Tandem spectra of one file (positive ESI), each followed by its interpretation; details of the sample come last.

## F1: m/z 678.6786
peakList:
  - {mz: 102.1277, intensity: 145, assignment: "C6H16N+"}
  - {mz: 109.1011, intensity: 132, assignment: "C8H13+"}
  - {mz: 121.0651, intensity: 188, assignment: "C8H9O+"}
  - {mz: 133.0864, intensity: 999}
  - {mz: 147.0806, intensity: 115, assignment: "C10H11O+"}
  - {mz: 165.0917, intensity: 178, assignment: "C10H13O2+"}
  - {mz: 177.1126, intensity: 239}
  - {mz: 247.2065, intensity: 466, assignment: "C17H27O+"}
  - {mz: 264.2683, intensity: 185, assignment: "C18H34N+"}
  - {mz: 291.2330, intensity: 708, assignment: "C19H31O2+"}
Best ion formula, uncertain: C44H88NO3+. A better scan would help confirm this. Confidence 0.71. Retention time: 1571 s.

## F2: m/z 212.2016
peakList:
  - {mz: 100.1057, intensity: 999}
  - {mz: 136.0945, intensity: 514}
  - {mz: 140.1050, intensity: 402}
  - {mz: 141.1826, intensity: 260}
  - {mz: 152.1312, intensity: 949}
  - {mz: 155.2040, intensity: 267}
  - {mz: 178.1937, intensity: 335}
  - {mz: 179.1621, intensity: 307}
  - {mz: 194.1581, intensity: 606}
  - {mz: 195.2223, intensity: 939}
Best ion formula, uncertain: C13H26NO+. Much of the strong signal is not assigned to this ion. Retention time: 1573 s.

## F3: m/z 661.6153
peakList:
  - {mz: 95.0859, intensity: 122, assignment: "C7H11+"}
  - {mz: 97.1015, intensity: 83, assignment: "C7H13+"}
  - {mz: 109.1016, intensity: 103, assignment: "C8H13+"}
  - {mz: 111.1173, intensity: 50, assignment: "C8H15+"}
  - {mz: 123.1173, intensity: 64, assignment: "C9H15+"}
  - {mz: 137.1330, intensity: 36, assignment: "C10H17+"}
  - {mz: 239.2380, intensity: 73, assignment: "C16H31O+"}
  - {mz: 331.3375, intensity: 35, assignment: "C24H43+"}
  - {mz: 349.3480, intensity: 120, assignment: "C24H45O+"}
  - {mz: 661.6151, intensity: 999, assignment: "precursor"}
Best ion formula, uncertain: C43H81O4+. Confidence 0.56. Retention time: 1556 s.

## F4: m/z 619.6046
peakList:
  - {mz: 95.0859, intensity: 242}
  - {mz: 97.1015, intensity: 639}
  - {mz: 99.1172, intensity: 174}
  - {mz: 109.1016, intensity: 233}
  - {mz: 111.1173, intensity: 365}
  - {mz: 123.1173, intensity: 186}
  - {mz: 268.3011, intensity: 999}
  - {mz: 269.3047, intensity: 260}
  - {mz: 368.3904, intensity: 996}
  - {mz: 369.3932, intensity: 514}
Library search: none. No confident formula. Fragments with one fitting formula: 123.1173 C9H15+, 111.1173 C8H15+, 109.1016 C8H13+, 99.1172 C7H15+, 97.1015 C7H13+, 95.0859 C7H11+. Retention time: 1565 s.

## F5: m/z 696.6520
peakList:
  - {mz: 95.0863, intensity: 14}
  - {mz: 102.1284, intensity: 13}
  - {mz: 109.1020, intensity: 17}
  - {mz: 121.1016, intensity: 11}
  - {mz: 123.0812, intensity: 14}
  - {mz: 311.2681, intensity: 14}
  - {mz: 311.2961, intensity: 999, assignment: "C20H39O2+"}
  - {mz: 678.6855, intensity: 32}
Ion C43H86NO5+, likely [M+NH4]+ of C43H82O5; structure open. Confidence 0.86. Retention time: 1563 s.
Ranked candidates for C43H86NO5 [M]+: 2-hydroxyethyl-methyl-bis(2-octadecanoyloxyethyl)azanium, CCCCCCCCCCCCCCCCCC(=O)OCC[N+](C)(CCO)CCOC(=O)CCCCCCCCCCCCCCCCC: 0.16; other: 0.84

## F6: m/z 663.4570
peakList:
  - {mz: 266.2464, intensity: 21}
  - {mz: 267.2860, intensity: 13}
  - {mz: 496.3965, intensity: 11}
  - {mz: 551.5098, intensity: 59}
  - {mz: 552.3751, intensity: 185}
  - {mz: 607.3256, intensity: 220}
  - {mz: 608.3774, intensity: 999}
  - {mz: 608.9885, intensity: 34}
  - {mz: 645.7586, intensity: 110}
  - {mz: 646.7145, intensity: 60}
Best ion formula, uncertain: C42H64O4P+. A better scan would help confirm this. Much of the strong signal is not assigned to this ion. Retention time: 1569 s.

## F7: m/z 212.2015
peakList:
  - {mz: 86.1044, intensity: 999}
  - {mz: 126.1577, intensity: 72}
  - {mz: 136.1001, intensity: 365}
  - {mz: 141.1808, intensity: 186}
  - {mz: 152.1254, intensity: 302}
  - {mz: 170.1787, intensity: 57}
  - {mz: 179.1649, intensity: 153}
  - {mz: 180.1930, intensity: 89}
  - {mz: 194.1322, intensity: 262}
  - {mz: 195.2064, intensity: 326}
Best ion formula, uncertain: C13H26NO+. Much of the strong signal is not assigned to this ion. Retention time: 1581 s.

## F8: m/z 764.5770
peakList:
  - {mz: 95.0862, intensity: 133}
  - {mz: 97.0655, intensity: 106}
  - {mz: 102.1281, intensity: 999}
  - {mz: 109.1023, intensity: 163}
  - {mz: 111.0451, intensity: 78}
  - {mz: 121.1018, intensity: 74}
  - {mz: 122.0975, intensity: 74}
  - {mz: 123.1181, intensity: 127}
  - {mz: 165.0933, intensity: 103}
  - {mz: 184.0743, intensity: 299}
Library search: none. No confident formula. Fragments with one fitting formula: 123.1181 C9H15+, 122.0975 C8H12N+, 121.1018 C9H13+, 111.0451 C6H7O2+, 109.1023 C8H13+, 102.1281 C6H16N+, 97.0655 C6H9O+, 95.0862 C7H11+. Retention time: 1586 s.

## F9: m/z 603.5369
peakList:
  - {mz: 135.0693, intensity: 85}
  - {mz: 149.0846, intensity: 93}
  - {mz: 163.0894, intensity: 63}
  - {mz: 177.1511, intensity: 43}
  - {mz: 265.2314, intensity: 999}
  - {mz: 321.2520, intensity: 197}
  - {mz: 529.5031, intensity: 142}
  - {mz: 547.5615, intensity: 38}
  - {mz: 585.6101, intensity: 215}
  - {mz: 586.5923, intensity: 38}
Ion formula C39H71O4+; adduct and structure open. A better scan would help confirm this. Much of the strong signal is not assigned to this ion. Retention time: 1556 s.

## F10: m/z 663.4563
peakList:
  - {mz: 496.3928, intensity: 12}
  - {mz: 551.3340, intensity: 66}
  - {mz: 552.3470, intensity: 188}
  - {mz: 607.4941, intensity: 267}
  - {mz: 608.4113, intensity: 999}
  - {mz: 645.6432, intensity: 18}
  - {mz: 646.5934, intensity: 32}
Ion formula C42H64O4P+; adduct and structure open. A better scan would help confirm this. Retention time: 1577 s.

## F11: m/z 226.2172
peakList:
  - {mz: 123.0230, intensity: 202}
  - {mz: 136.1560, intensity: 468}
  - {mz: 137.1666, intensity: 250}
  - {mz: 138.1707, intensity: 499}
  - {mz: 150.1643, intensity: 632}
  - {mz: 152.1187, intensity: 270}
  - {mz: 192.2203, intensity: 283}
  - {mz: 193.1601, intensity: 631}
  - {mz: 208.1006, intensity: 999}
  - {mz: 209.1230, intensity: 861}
Best ion formula, uncertain: C14H28NO+. A better scan would help confirm this. Much of the strong signal is not assigned to this ion. Retention time: 1582 s.

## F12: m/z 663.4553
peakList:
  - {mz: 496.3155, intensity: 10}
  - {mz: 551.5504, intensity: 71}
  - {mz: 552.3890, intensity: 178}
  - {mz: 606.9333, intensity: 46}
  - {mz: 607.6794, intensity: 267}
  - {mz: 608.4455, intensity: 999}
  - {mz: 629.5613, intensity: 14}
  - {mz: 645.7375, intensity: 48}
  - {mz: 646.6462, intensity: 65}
Ion formula C42H64O4P+; adduct and structure open. A better scan would help confirm this. Much of the strong signal is not assigned to this ion. Retention time: 1560 s.

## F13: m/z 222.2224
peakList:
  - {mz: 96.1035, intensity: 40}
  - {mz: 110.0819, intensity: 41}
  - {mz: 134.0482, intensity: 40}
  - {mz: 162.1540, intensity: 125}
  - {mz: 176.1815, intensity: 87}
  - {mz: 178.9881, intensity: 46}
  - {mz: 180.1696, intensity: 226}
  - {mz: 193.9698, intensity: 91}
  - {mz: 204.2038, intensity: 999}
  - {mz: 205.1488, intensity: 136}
Best ion formula, uncertain: C15H28N+. Much of the strong signal is not assigned to this ion. Retention time: 1574 s.

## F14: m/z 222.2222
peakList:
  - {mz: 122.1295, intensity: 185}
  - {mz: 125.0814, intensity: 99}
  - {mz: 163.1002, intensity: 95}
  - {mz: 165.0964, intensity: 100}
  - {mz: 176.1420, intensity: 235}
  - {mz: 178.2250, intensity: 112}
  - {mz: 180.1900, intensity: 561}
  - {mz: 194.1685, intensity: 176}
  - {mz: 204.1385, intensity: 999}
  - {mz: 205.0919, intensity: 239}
Best ion formula, uncertain: C15H28N+. Much of the strong signal is not assigned to this ion. Retention time: 1582 s.

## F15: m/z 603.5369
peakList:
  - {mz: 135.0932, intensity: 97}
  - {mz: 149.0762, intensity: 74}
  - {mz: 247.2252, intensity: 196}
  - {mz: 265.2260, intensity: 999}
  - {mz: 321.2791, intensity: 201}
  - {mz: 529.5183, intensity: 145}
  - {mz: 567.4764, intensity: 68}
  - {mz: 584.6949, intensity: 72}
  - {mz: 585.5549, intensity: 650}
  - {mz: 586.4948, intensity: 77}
Best ion formula, uncertain: C39H71O4+. Much of the strong signal is not assigned to this ion. Retention time: 1575 s.

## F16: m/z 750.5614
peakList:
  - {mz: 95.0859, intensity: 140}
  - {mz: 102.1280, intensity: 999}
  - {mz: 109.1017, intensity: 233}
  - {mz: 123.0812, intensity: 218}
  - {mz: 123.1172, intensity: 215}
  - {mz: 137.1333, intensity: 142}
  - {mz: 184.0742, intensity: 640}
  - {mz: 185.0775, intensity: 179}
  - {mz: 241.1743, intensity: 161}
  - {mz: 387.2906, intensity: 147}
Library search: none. No confident formula. Fragments with one fitting formula: 137.1333 C10H17+, 123.1172 C9H15+, 123.0812 C8H11O+, 109.1017 C8H13+, 102.1280 C6H16N+, 95.0859 C7H11+. Retention time: 1578 s.

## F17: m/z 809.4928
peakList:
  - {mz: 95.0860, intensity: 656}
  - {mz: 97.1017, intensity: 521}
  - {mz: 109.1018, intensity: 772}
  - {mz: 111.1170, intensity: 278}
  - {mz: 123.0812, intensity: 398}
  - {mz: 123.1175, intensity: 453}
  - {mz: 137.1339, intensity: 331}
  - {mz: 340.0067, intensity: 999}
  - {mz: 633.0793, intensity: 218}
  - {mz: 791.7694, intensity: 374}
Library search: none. No confident formula. Fragments with one fitting formula: 137.1339 C10H17+, 123.1175 C9H15+, 123.0812 C8H11O+, 111.1170 C8H15+, 109.1018 C8H13+, 97.1017 C7H13+, 95.0860 C7H11+. Retention time: 1558 s.

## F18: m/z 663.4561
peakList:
  - {mz: 95.0853, intensity: 16}
  - {mz: 439.2042, intensity: 61, assignment: "C26H32O4P+"}
  - {mz: 440.2093, intensity: 105}
  - {mz: 495.2685, intensity: 437, assignment: "C30H40O4P+"}
  - {mz: 496.2718, intensity: 999}
  - {mz: 551.3319, intensity: 216, assignment: "C34H48O4P+"}
  - {mz: 552.1720, intensity: 12}
  - {mz: 552.3348, intensity: 944, assignment: "C34H49O4P+•"}
  - {mz: 607.3920, intensity: 30}
  - {mz: 608.3989, intensity: 336, assignment: "C38H57O4P+•"}
[M+H]+ of C42H63O4P, probably Tris(2,4-di-tert-butylphenyl)phosphate, CC(C)(C)c1ccc(OP(=O)(Oc2ccc(C(C)(C)C)cc2C(C)(C)C)Oc2ccc(C(C)(C)C)cc2C(C)(C)C)c(C(C)(C)C)c1. Likely class: Organic phosphoric acids and derivatives. Confidence 0.82. Retention time: 1585 s.
Ranked candidates for C42H63O4P [M+H]+: Tris(2,4-di-tert-butylphenyl)phosphate, CC(C)(C)c1ccc(OP(=O)(Oc2ccc(C(C)(C)C)cc2C(C)(C)C)Oc2ccc(C(C)(C)C)cc2C(C)(C)C)c(C(C)(C)C)c1: 0.82; other: 0.18

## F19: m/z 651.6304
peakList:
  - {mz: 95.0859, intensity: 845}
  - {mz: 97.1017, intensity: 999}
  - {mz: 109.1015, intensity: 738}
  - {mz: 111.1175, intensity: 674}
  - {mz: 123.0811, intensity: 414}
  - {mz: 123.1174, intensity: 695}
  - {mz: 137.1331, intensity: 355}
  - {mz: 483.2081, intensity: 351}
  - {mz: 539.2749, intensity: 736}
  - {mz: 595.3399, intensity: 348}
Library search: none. Tentative formulas, best first: C42H83O4+ (score 0.31, explains 56%). Fragments with one fitting formula: 137.1331 C10H17+, 123.1174 C9H15+, 111.1175 C8H15+, 109.1015 C8H13+, 97.1017 C7H13+, 95.0859 C7H11+. Retention time: 1580 s.

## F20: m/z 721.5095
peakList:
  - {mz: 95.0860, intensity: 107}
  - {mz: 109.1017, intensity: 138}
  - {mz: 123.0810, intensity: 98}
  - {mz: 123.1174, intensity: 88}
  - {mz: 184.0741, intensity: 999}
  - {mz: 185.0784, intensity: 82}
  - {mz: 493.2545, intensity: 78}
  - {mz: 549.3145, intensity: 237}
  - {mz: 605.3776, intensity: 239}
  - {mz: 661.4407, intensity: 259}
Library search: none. No confident formula. Fragments with one fitting formula: 123.1174 C9H15+, 109.1017 C8H13+, 95.0860 C7H11+. Retention time: 1575 s.

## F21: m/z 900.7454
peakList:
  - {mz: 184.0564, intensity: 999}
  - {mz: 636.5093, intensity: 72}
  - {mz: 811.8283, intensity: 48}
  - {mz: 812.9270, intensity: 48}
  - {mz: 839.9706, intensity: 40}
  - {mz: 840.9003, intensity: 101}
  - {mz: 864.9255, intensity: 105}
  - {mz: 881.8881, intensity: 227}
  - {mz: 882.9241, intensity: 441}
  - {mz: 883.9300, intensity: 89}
Ion formula C52H103NO8P+; adduct and structure open. A better scan would help confirm this. Retention time: 1565 s.

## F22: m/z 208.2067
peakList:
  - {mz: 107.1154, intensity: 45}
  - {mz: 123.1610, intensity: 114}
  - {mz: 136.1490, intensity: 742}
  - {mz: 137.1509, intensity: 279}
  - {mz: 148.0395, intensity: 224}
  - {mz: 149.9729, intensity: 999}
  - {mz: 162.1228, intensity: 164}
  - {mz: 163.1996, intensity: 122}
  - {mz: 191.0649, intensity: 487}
Best ion formula, uncertain: C14H26N+. Much of the strong signal is not assigned to this ion. Retention time: 1577 s.

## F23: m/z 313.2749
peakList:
  - {mz: 95.0858, intensity: 153, assignment: "C7H11+"}
  - {mz: 97.1014, intensity: 64, assignment: "C7H13+"}
  - {mz: 103.0758, intensity: 28, assignment: "C5H11O2+"}
  - {mz: 109.1016, intensity: 108, assignment: "C8H13+"}
  - {mz: 111.1172, intensity: 16, assignment: "C8H15+"}
  - {mz: 123.1173, intensity: 59, assignment: "C9H15+"}
  - {mz: 137.1329, intensity: 25, assignment: "C10H17+"}
  - {mz: 239.2381, intensity: 54, assignment: "C16H31O+ loss of C3H6O2"}
  - {mz: 257.2486, intensity: 157, assignment: "C16H33O2+ loss of C3H4O"}
  - {mz: 313.2751, intensity: 999, assignment: "precursor"}
Probably MG 16:0, C19H38O4, as [M+H-H2O]+. Confidence 0.74. Retention time: 1562 s.

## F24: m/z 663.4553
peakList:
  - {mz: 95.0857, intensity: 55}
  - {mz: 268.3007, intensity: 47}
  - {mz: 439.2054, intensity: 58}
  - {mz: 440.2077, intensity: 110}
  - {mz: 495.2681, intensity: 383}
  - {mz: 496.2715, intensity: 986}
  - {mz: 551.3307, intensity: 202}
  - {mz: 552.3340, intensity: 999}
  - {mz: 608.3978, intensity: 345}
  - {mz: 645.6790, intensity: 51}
[M+H]+ of C42H63O4P, probably Tris(2,4-di-tert-butylphenyl)phosphate, CC(C)(C)c1ccc(OP(=O)(Oc2ccc(C(C)(C)C)cc2C(C)(C)C)Oc2ccc(C(C)(C)C)cc2C(C)(C)C)c(C(C)(C)C)c1. Retention time: 1560 s.

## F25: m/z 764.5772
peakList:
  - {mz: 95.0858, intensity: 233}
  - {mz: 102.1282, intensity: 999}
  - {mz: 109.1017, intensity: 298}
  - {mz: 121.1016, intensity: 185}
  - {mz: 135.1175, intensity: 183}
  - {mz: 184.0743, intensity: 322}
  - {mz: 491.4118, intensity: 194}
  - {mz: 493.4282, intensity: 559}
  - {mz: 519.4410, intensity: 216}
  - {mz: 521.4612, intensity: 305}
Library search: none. No confident formula. Fragments with one fitting formula: 135.1175 C10H15+, 121.1016 C9H13+, 109.1017 C8H13+, 102.1282 C6H16N+, 95.0858 C7H11+. Retention time: 1578 s.

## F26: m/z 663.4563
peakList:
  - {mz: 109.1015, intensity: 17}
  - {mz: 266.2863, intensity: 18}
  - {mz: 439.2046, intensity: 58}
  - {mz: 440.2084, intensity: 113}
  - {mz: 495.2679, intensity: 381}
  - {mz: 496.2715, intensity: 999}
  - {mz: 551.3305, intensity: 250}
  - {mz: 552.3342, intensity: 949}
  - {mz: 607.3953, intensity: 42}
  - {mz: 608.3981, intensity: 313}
[M+H]+ of C42H63O4P, probably Tris(2,4-di-tert-butylphenyl)phosphate, CC(C)(C)c1ccc(OP(=O)(Oc2ccc(C(C)(C)C)cc2C(C)(C)C)Oc2ccc(C(C)(C)C)cc2C(C)(C)C)c(C(C)(C)C)c1. Retention time: 1577 s.

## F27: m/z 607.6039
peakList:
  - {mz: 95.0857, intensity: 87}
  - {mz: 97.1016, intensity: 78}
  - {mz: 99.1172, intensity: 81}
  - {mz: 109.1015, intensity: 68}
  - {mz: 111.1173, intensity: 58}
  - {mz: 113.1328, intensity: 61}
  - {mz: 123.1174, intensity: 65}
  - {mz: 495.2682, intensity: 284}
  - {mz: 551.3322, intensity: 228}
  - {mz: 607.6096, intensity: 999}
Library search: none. No confident formula. Fragments with one fitting formula: 123.1174 C9H15+, 113.1328 C8H17+, 111.1173 C8H15+, 109.1015 C8H13+, 99.1172 C7H15+, 97.1016 C7H13+, 95.0857 C7H11+. Retention time: 1583 s.

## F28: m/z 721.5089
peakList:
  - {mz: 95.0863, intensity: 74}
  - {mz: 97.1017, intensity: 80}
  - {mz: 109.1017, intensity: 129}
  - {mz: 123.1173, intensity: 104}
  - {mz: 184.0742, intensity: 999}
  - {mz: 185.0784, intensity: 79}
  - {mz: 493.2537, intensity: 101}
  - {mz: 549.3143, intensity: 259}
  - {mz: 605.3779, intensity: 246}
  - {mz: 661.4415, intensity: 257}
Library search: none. No confident formula. Fragments with one fitting formula: 123.1173 C9H15+, 109.1017 C8H13+, 97.1017 C7H13+, 95.0863 C7H11+. Retention time: 1584 s.

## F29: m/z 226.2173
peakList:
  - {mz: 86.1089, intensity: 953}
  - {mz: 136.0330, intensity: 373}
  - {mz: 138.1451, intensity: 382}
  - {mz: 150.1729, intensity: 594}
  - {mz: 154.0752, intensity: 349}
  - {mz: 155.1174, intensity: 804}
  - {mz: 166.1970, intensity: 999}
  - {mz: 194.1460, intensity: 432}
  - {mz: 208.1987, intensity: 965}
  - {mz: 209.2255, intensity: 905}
Best ion formula, uncertain: C14H28NO+. Much of the strong signal is not assigned to this ion. Retention time: 1573 s.

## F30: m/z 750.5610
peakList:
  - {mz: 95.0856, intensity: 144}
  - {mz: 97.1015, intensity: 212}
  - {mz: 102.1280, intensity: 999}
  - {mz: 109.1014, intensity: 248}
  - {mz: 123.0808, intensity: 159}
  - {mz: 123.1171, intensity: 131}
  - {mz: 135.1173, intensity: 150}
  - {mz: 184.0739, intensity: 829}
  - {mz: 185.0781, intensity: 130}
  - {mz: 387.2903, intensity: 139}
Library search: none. No confident formula. Fragments with one fitting formula: 135.1173 C10H15+, 123.1171 C9H15+, 109.1014 C8H13+, 102.1280 C6H16N+, 97.1015 C7H13+, 95.0856 C7H11+. Retention time: 1568 s.

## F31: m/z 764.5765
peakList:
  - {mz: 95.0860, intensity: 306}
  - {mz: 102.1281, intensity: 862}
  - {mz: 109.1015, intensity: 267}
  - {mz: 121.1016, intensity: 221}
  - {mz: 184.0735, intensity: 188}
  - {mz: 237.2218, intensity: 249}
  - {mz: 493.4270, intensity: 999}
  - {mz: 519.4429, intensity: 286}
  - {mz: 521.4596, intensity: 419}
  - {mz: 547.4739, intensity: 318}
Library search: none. No confident formula. Fragments with one fitting formula: 121.1016 C9H13+, 109.1015 C8H13+, 102.1281 C6H16N+, 95.0860 C7H11+. Retention time: 1567 s.

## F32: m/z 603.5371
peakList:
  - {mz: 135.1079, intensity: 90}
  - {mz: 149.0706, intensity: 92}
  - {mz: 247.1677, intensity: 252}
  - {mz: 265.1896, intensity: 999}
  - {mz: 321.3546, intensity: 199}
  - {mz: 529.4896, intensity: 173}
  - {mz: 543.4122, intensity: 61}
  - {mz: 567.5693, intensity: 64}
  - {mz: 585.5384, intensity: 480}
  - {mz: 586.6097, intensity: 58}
Best ion formula, uncertain: C39H71O4+. Much of the strong signal is not assigned to this ion. Retention time: 1566 s.

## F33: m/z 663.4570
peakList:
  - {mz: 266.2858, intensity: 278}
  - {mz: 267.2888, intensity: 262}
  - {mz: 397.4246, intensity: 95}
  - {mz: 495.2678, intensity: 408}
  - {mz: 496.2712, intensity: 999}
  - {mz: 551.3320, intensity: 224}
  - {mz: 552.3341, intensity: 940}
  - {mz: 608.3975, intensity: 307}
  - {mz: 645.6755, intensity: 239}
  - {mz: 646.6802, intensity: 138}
Best ion formula, uncertain: C42H64O4P+. Retention time: 1569 s.

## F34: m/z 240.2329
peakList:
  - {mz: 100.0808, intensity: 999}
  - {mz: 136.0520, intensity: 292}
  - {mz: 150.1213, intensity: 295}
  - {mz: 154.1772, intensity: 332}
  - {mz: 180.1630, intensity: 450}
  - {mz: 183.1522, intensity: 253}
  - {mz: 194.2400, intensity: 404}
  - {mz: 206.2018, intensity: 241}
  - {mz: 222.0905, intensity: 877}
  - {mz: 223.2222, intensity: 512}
Best ion formula, uncertain: C15H30NO+. Much of the strong signal is not assigned to this ion. Retention time: 1568 s.

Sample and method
Sample origin: Homo sapiens
MS platform: LTQ Orbitrap Velos
Study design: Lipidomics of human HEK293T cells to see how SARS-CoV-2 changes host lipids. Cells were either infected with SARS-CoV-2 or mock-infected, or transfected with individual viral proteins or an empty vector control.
This injection: time: 24 h; treatment: mock infection; material: cells; strain: HEK293T-ACE2
Study: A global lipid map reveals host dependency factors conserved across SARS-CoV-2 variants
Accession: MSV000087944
